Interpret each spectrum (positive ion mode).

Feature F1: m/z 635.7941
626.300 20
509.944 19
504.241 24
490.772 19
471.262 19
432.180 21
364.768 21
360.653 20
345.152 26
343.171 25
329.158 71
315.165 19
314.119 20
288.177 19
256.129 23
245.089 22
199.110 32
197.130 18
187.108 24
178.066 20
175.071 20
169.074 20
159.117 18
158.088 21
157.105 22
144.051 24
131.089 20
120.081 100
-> By mass alone: 159.117 C12H15+, 120.081 C8H10N+. Often a marker: 120.081 (phenylalanine immonium); isomers are possible. Retention 150 s.

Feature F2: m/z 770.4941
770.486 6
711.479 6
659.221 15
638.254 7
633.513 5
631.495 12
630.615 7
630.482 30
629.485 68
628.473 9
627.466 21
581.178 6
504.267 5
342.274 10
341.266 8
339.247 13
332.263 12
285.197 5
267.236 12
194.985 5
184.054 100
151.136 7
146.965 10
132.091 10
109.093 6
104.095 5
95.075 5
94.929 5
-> Best ion formula, uncertain: C41H73NO10P+. Retention 577 s.

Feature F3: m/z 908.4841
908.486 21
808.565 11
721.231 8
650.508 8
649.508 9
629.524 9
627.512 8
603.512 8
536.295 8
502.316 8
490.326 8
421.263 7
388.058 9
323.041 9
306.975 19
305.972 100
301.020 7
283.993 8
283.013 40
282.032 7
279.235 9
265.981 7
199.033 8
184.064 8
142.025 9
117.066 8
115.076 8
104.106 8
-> By mass alone: 115.076 C6H11O2+, 104.106 C5H14NO+. Retention 509 s.

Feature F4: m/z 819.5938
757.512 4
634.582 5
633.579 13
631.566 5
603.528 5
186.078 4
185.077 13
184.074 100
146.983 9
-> A weak lead: PC 36:2;O2, C44H84NO10P, [M+H]+. The selected precursor is its M+1 isotope peak. (p = 0.70). Retention 657 s.

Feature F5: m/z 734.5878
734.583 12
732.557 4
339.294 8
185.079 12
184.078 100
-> Best ion formula, uncertain: C44H80NO7+. Much of the strong signal is not assigned to this ion. Retention 747 s.

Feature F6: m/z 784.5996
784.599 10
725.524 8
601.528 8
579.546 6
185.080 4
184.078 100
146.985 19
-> Best ion formula, uncertain: C48H82NO7+. This ion alone may not settle the call. Much of the strong signal is not assigned to this ion. Retention 722 s.

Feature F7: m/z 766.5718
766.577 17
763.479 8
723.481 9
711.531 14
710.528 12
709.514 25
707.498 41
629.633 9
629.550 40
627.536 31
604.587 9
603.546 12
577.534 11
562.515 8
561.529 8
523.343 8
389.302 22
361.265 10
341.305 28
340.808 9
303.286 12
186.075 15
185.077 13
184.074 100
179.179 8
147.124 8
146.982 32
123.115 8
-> Best ion formula, uncertain: C44H81NO7P+. Class: Glycerophospholipids. (p = 0.76). Retention 616 s.
Peak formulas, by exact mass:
m/z 179.179 C13H23+
m/z 186.075 C8H12NO4+
m/z 303.286 C18H39O3+
m/z 341.305 C21H41O3+
m/z 389.302 C25H41O3+
m/z 562.515 C36H68NO3+
m/z 627.536 C41H71O4+ (loss of C3H10NO3P)
m/z 629.550 C41H73O4+ (loss of C3H8NO3P)
m/z 707.498 C41H72O7P+ (loss of C3H9N)
m/z 709.514 C41H74O7P+ (loss of C3H7N)
m/z 711.531 C41H76O7P+ (loss of C3H5N)
m/z 766.577 precursor

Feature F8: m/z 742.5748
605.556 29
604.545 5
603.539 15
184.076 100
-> Probably PC O-34:3, C42H80NO7P, as [M+H]+. (p = 0.81). Retention 701 s.

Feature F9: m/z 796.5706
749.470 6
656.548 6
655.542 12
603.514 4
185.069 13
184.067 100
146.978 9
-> Best ion formula, uncertain: C48H78NO8+. Much of the strong signal is not assigned to this ion. Retention 592 s.

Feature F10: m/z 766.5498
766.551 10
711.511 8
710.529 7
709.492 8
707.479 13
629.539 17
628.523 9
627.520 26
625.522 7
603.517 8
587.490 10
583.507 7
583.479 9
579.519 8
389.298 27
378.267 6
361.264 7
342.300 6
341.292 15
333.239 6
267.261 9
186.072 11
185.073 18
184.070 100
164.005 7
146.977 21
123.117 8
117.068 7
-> Mass differences fit C3H9N to 707.479. By mass alone: 123.117 C9H15+. Retention 614 s.

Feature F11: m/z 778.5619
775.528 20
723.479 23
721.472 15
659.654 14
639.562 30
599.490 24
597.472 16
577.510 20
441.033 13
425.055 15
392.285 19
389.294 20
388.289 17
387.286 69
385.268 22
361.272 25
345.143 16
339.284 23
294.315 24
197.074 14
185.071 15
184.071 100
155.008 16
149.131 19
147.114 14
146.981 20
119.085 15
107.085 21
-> By mass alone: 119.085 C9H11+, 107.085 C8H11+. Retention 455 s.

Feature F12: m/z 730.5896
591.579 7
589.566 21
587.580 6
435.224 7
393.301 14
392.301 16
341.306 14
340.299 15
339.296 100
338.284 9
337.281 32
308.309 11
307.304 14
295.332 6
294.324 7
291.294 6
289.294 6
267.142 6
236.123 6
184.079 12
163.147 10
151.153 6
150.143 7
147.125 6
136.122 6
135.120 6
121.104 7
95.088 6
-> By mass alone: 163.147 C12H19+, 147.125 C5H15N4O+. Retention 768 s.

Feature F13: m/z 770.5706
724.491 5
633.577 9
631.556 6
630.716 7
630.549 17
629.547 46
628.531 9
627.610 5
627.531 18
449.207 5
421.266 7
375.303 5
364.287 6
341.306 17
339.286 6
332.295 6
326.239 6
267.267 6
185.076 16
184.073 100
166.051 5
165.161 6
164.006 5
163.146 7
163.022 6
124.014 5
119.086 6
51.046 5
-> Best ion formula, uncertain: C43H81NO8P+. Class: Glycerophospholipids. (p = 0.87). Retention 445 s.
Peak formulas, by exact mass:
m/z 119.086 C9H11+
m/z 124.014 C2H7NO3P+
m/z 163.146 C12H19+
m/z 267.267 C18H35O+
m/z 332.295 C22H38NO+
m/z 339.286 C21H39O3+
m/z 341.306 C21H41O3+
m/z 364.287 C22H38NO3+
m/z 627.531 C41H71O4+ (loss of C2H10NO4P)
m/z 628.531 C40H70NO4+ (loss of C3H11O4P)
m/z 629.547 C41H73O4+ (loss of C2H8NO4P)
m/z 633.577 C41H77O4+ (loss of C2H4NO4P)

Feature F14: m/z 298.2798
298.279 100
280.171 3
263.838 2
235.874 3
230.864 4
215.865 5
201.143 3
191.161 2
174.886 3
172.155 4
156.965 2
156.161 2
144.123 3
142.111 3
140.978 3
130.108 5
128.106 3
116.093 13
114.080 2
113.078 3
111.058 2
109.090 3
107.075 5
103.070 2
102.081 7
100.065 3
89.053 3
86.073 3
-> No annotation. Retention 577 s.

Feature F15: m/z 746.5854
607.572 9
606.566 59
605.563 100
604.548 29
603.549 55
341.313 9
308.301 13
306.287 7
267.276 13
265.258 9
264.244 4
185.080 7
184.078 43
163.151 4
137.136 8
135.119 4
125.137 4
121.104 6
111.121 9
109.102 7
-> Mass differences fit C2H8NO4P to 605.563. By mass alone: 109.102 C8H13+. Retention 767 s.

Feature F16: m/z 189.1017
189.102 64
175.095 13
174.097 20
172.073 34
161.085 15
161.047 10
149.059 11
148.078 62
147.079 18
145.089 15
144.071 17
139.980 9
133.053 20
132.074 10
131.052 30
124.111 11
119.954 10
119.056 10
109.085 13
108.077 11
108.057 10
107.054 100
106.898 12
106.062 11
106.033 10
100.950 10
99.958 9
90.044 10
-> Best ion formula, uncertain: C11H13N2O+. Much of the strong signal is not assigned to this ion. Retention 975 s.

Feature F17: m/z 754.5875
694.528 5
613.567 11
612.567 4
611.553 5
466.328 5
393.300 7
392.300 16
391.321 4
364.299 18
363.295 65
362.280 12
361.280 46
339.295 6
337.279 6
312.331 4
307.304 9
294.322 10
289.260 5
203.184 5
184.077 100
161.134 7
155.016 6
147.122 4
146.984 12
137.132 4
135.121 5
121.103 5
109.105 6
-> Best ion formula, uncertain: C41H83N2NaO6P+. The selected precursor is its M+1 isotope peak. (p = 0.62). Retention 711 s.

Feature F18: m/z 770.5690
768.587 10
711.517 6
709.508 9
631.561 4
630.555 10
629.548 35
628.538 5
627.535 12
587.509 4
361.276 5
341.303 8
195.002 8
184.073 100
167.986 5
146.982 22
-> The ion is C43H81NO8P+. Class: Glycerophospholipids. This scan alone may not settle the call. (p = 0.94). Retention 627 s.
Peak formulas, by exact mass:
m/z 341.303 C21H41O3+
m/z 627.535 C41H71O4+ (loss of C2H10NO4P)
m/z 629.548 C41H73O4+ (loss of C2H8NO4P)
m/z 630.555 C37H77NO4P+ (loss of C6H4O4)

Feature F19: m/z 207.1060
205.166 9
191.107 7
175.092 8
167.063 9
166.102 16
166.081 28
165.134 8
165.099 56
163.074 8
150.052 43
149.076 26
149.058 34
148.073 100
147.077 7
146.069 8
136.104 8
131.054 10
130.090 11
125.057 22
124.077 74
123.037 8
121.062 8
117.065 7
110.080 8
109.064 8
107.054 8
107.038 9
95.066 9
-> By mass alone: 117.065 C4H9N2O2+. Retention 973 s.

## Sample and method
Organism: Homo sapiens
Acquired on: maXis
This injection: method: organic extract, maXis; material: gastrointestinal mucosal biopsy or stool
Dataset: Human dataset
Tags: Human, Gastrointestinal tract
